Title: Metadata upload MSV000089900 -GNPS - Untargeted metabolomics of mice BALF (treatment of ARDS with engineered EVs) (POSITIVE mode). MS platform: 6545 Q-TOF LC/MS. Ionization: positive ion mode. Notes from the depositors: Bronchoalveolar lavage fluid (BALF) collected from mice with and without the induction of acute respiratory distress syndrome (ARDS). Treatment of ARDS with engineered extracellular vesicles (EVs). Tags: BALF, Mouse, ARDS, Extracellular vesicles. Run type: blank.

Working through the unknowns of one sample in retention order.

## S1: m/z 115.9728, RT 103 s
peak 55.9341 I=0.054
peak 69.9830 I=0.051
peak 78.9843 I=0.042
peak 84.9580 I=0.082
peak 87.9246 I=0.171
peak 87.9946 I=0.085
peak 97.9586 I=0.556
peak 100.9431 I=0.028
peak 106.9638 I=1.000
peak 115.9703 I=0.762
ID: Likely inorganic or metal-containing ion.

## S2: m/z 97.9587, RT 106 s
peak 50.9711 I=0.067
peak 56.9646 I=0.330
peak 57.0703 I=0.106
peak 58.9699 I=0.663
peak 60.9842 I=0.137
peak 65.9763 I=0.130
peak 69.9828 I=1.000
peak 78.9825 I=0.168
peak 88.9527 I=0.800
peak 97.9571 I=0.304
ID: Likely inorganic or metal-containing ion.

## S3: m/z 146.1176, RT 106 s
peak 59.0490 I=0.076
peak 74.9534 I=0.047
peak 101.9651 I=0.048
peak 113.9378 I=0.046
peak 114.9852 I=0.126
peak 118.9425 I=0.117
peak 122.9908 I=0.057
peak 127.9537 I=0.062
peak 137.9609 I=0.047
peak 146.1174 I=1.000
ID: Best ion formula, uncertain: C7H16NO2+. A better scan would help confirm this.

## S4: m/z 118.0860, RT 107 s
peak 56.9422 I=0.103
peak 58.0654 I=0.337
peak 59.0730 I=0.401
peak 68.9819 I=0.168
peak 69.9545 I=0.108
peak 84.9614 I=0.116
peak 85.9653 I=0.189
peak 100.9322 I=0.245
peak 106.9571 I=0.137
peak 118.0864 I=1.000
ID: Best ion formula, uncertain: C5H12NO2+.

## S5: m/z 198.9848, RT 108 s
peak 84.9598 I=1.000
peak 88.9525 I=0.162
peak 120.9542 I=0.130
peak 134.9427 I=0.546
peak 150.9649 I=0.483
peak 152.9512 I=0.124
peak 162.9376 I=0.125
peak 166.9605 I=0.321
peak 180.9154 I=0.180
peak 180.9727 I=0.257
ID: Likely inorganic or metal-containing ion.

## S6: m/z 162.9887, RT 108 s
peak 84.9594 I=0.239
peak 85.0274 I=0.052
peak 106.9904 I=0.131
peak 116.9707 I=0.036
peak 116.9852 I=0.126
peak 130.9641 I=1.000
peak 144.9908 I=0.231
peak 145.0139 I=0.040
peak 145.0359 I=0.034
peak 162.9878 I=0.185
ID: Likely inorganic or metal-containing ion.

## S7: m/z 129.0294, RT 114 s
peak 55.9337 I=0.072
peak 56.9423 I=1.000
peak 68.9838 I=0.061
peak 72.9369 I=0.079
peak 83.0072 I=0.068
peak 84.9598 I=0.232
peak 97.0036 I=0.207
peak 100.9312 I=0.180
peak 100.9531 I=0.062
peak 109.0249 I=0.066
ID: Likely inorganic or metal-containing ion. A better scan would help confirm this.

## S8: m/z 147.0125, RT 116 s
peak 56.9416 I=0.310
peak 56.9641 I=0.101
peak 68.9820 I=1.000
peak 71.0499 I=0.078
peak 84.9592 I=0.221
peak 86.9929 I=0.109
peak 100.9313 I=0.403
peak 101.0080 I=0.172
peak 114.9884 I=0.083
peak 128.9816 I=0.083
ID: Likely inorganic or metal-containing ion.

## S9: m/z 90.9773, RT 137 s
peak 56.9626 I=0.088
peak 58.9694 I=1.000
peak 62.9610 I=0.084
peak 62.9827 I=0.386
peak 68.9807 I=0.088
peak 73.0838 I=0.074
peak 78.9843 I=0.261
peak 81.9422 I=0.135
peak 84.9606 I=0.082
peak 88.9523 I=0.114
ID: Likely inorganic or metal-containing ion.

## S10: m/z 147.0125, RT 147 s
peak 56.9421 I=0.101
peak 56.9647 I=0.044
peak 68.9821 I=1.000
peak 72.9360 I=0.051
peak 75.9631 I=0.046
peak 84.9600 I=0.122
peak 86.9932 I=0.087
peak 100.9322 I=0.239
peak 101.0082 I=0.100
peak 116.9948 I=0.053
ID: Likely inorganic or metal-containing ion.

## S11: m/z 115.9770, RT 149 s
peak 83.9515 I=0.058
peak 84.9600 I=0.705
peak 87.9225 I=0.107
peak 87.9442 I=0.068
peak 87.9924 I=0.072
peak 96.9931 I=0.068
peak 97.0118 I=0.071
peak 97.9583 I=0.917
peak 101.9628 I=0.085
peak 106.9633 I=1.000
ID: Likely inorganic or metal-containing ion.

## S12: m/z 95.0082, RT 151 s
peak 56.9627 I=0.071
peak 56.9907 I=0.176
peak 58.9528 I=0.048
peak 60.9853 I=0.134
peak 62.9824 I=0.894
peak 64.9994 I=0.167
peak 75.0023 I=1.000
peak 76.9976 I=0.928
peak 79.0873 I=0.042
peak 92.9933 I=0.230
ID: Mass differences fit H2O to 76.9976, HF to 75.0023, CH4O to 62.9824.

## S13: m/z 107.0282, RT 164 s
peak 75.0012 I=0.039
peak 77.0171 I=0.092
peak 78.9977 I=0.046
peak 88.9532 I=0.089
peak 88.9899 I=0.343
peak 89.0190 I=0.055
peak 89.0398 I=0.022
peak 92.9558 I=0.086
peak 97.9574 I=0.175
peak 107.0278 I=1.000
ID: Mass differences fit C2H4 to 78.9977, CH2O to 77.0171, CH4O to 75.0012.

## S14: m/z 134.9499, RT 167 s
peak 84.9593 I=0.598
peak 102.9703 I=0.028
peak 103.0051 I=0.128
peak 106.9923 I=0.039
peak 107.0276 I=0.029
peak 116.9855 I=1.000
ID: Likely inorganic or metal-containing ion.

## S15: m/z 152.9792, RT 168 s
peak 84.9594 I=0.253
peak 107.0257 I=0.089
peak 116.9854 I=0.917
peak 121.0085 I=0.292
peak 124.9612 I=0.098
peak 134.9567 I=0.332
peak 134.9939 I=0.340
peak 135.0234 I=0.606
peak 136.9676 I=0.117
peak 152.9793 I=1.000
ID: Likely inorganic or metal-containing ion. A better scan would help confirm this.

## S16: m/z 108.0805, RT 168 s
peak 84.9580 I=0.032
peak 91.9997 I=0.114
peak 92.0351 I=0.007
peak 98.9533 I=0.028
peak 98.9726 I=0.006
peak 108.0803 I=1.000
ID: Best ion formula, uncertain: C7H10N+.

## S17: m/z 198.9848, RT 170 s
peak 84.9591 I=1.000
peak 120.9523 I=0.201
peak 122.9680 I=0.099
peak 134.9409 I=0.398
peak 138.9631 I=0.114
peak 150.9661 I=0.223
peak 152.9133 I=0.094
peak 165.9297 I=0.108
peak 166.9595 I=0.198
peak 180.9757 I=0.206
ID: Likely inorganic or metal-containing ion.

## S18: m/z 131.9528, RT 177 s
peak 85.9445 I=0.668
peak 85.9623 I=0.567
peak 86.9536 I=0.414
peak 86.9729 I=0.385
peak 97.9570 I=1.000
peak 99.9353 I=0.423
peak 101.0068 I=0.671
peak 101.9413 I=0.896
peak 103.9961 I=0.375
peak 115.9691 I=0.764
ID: Likely inorganic or metal-containing ion. A better scan would help confirm this.

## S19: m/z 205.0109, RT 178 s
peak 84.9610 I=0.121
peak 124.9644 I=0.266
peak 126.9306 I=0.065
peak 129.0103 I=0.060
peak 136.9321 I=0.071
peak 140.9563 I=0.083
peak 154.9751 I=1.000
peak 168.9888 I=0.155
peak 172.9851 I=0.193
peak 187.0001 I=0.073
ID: Likely inorganic or metal-containing ion.

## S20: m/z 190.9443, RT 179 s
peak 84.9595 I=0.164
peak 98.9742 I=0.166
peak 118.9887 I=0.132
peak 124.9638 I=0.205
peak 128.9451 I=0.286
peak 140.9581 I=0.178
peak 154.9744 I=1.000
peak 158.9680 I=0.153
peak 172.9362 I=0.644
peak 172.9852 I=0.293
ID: Likely inorganic or metal-containing ion.

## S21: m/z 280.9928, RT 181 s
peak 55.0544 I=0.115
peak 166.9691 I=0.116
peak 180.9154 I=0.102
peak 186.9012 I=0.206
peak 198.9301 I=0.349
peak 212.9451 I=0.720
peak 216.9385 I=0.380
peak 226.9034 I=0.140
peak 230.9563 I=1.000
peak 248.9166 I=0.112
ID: Likely inorganic or metal-containing ion.

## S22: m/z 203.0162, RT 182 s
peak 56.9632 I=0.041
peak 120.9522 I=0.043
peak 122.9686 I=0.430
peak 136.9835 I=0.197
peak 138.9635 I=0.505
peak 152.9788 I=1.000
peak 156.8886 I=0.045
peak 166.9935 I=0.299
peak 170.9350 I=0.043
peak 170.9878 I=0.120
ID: Likely inorganic or metal-containing ion.

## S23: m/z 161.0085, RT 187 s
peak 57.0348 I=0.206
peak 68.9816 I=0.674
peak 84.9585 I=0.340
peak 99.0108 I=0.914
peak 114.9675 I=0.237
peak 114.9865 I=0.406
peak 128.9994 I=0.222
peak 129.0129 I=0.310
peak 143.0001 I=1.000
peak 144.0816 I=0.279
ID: Mass differences fit C2H6O to 114.9675.

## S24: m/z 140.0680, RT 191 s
peak 52.9997 I=0.416 = CH2NaO+ (loss of C4H9NO)
peak 80.9907 I=0.301
peak 93.9625 I=0.016
peak 96.0772 I=0.636 = C4H11NNa+ (loss of CO2)
peak 117.0090 I=0.071
peak 140.0686 I=1.000 = precursor
ID: Best ion formula, uncertain: C5H11NNaO2+.

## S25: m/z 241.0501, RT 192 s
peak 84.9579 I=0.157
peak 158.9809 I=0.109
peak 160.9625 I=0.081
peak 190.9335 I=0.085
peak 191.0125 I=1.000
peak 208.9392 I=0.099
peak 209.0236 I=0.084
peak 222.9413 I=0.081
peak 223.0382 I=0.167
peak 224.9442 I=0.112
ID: Tentative formulas, best first: C14H9O4+, score 0.53; C7H14O7P+, score 0.15. If right, neutral C14H8O4, [M+H]+. Mass differences fit H2O to 223.0382.

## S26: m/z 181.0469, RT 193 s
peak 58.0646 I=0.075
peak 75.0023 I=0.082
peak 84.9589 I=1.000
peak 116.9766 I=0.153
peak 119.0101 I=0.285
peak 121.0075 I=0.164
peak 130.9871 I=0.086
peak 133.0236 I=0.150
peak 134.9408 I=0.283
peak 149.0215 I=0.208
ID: Mass differences fit CH4O to 149.0215.

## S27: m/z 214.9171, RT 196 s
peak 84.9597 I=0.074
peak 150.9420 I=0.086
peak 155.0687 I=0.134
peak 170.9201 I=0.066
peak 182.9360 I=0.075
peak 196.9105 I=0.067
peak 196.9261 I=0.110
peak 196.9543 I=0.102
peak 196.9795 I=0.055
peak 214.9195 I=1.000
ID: Likely inorganic or metal-containing ion. A better scan would help confirm this.

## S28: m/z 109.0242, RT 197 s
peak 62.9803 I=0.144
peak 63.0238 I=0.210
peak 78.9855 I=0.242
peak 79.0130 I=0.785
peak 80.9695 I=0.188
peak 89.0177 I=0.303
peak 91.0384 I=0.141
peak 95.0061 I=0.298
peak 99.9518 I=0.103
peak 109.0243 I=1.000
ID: Mass differences fit HF to 89.0177, CH2O to 79.0130.

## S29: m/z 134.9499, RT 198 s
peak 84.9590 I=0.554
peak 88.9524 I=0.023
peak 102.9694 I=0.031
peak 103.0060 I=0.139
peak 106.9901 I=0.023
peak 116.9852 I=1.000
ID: Likely inorganic or metal-containing ion.

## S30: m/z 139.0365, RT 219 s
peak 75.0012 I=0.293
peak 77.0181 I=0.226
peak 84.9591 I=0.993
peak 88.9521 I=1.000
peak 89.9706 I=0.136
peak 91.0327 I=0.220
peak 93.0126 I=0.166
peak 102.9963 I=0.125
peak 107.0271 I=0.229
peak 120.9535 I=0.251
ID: Mass differences fit CH4S to 91.0327.

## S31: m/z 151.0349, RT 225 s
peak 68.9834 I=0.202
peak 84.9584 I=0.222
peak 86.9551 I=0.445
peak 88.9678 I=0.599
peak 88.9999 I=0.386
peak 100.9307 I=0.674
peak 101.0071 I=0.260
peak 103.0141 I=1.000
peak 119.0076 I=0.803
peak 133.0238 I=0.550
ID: Mass differences fit H2O to 133.0238, CH4O to 119.0076.

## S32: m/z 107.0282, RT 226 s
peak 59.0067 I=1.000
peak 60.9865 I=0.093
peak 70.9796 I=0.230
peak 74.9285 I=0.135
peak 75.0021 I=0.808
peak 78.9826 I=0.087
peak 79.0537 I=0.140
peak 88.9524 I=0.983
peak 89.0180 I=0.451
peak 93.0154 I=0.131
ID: Mass differences fit H2O to 89.0180, CH4O to 75.0021.

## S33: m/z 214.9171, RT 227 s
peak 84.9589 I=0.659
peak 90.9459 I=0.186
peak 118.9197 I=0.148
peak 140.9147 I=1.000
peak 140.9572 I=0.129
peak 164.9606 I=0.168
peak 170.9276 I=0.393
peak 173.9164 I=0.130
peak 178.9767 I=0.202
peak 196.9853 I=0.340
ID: Likely inorganic or metal-containing ion.

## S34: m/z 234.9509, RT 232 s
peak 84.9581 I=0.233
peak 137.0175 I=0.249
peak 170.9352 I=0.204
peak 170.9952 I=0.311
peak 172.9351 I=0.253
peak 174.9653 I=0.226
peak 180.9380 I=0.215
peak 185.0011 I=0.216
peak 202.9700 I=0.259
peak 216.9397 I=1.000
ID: Mass differences fit H2O to 216.9397, CH2O2 + H2O to 170.9352.
